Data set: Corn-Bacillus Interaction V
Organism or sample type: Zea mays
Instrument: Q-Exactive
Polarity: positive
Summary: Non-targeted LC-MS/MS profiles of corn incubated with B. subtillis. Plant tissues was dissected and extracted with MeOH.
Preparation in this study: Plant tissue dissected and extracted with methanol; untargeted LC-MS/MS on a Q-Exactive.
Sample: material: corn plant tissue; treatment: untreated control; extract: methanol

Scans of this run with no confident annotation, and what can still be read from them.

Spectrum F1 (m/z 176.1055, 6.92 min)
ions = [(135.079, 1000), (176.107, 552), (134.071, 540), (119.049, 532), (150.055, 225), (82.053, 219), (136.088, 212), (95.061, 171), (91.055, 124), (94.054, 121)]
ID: Tentative composition C11H14NO+.

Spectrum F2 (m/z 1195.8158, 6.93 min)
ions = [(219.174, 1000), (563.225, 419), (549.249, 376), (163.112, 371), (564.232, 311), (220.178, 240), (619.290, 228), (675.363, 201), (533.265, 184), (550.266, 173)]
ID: Tentative composition C73H112NO12+. What was isolated is the M+1 isotope of that ion.

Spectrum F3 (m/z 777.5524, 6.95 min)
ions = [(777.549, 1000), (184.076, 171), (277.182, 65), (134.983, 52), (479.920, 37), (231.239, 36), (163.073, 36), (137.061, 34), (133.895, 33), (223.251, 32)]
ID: Unassigned.

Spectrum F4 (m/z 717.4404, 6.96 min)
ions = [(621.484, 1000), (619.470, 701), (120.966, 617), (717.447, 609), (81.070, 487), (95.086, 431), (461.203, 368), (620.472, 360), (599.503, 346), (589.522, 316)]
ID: Fragments with one fitting formula: 95.086 C7H11+, 81.070 C6H9+.
